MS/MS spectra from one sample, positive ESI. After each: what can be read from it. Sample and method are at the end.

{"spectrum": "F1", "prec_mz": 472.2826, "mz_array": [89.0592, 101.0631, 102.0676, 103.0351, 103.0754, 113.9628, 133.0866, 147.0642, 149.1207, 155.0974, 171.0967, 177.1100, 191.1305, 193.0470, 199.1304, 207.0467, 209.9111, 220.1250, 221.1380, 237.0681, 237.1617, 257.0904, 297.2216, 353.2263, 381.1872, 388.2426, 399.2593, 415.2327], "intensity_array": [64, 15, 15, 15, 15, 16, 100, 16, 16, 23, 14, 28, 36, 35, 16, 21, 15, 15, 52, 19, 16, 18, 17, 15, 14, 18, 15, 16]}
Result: Low-mass fragments fit 89.0592 C4H9O2+. Formula candidates: C23H42N3O5S+ (91% of fragment height). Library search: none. It comes off at 205 s.

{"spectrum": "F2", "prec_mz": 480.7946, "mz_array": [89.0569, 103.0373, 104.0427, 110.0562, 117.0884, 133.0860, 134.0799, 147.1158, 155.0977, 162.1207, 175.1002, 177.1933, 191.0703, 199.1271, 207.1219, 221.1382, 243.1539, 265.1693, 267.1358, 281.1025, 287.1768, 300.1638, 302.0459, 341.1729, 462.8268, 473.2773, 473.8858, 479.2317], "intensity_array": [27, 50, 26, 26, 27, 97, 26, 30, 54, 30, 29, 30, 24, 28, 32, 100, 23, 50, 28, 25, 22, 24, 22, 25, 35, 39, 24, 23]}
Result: Low-mass fragments fit 134.0799 C5H12NO3+, 103.0373 C4H7O3+. No formula scored well. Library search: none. It comes off at 205 s.

{"spectrum": "F3", "prec_mz": 311.0776, "mz_array": [92.0491, 108.0437, 109.0550, 110.0315, 115.0356, 141.0512, 154.0607, 155.0698, 156.0115, 156.0776, 157.0803, 173.0589, 218.0235, 219.0200, 230.0824, 232.0946, 233.0961, 245.1030, 293.0875, 293.1354, 294.1269, 308.1551, 311.0816], "intensity_array": [1, 3, 1, 1, 1, 1, 2, 2, 10, 13, 1, 1, 3, 1, 2, 1, 1, 4, 1, 1, 1, 1, 100], "label": ["C6H6N+ from *c1ccc(N)cc1", "C6H6NO+", "", "", "", "", "C6H8N3O2+ from *Nc1cc(OC)nc(OC)n1", "C8H11O3+ (loss of C4H4N4OS)", "C6H6NO2S+ from *S(=O)(=O)c1ccc(N)cc1", "C6H10N3O2+ from *Nc1cc(OC)nc(OC)n1", "", "", "C6H8N3O4S+ from *S(=O)(=O)Nc1cc(OC)nc(OC)n1", "", "", "", "", "C12H13N4O2+ (loss of H2O2S)", "", "", "", "", "C12H15N4O4S+ (precursor)"]}
Result: Likely Sulfadimethoxine, COc1cc(NS(=O)(=O)c2ccc(N)cc2)nc(OC)n1 (C12H14N4O4S, [M+H]+). Likely class: Benzene and substituted derivatives. It comes off at 207 s.
Ranked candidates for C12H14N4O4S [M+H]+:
  Sulfadimethoxine, COc1cc(NS(=O)(=O)c2ccc(N)cc2)nc(OC)n1, p=0.77
  sulphamoprine, COc1cc(OC)nc(NS(=O)(=O)c2ccc(N)cc2)n1, p=0.09
  Sulfadoxine, COc1ncnc(NS(=O)(=O)c2ccc(N)cc2)c1OC, p=0.05
  not listed, p=0.09

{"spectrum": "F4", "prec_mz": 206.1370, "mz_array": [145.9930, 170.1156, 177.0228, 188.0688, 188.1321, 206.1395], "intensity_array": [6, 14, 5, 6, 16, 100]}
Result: Best ion formula, uncertain: C9H20NO4+. It comes off at 208 s.

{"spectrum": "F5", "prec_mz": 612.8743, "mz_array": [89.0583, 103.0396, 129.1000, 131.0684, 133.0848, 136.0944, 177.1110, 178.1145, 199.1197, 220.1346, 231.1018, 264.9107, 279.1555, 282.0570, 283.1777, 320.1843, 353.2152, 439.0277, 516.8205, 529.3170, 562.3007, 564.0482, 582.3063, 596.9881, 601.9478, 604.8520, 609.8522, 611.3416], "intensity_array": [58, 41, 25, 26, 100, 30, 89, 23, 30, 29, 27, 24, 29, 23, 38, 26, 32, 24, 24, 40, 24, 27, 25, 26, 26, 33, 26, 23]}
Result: Low-mass fragments fit 89.0583 C4H9O2+. No formula scored well. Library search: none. It comes off at 217 s.

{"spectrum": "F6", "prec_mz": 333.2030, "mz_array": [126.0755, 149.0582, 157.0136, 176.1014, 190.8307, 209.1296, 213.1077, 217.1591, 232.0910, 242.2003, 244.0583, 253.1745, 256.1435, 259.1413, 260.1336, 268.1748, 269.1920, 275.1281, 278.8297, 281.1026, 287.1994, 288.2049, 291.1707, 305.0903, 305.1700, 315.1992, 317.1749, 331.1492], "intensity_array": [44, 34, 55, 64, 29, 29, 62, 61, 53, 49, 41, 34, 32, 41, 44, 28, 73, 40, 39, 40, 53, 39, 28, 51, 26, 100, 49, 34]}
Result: Best ion formula, uncertain: C20H29O4+. A better scan would help confirm this. Some main peaks are unassigned, so the spectrum may be mixed. It comes off at 222 s.

{"spectrum": "F7", "prec_mz": 351.2123, "mz_array": [151.0943, 173.1001, 187.0891, 191.0999, 199.1130, 203.1025, 205.8940, 209.1407, 217.0564, 227.1940, 228.1822, 242.2069, 251.1742, 251.1940, 269.1903, 287.1606, 287.2023, 303.1927, 307.1892, 315.1906, 326.0645, 331.1950, 333.2052, 334.1743, 334.2079, 335.2275, 349.1652, 349.2042], "intensity_array": [10, 11, 10, 8, 11, 6, 11, 8, 8, 9, 9, 11, 12, 8, 18, 8, 31, 7, 6, 8, 8, 28, 100, 9, 14, 14, 8, 15], "label": ["", "", "", "", "", "", "", "", "", "", "", "", "", "", "C19H25O+ (loss of CH6O4)", "C18H23O3+ (loss of C2H8O2)", "C19H27O2+ (loss of CH2O2 + H2O)", "C19H27O3+ (loss of CH4O2)", "C18H27O4+ (loss of C2H4O)", "", "", "", "C20H29O4+ (loss of H2O)", "", "", "", "", ""]}
Result: Best ion formula, uncertain: C20H31O5+. A better scan would help confirm this. It comes off at 224 s.

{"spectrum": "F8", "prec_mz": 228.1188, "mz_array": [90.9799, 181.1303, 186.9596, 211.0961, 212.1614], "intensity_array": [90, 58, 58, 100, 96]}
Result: Best ion formula, uncertain: C9H19NNaO4+. This ion alone may not settle the call. It comes off at 226 s.

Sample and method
Organism: Homo sapiens
Mass spectrometer: maXis
Preparation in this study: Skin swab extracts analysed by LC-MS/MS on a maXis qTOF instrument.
Run details: material: skin swab extract
Study: skin swabs
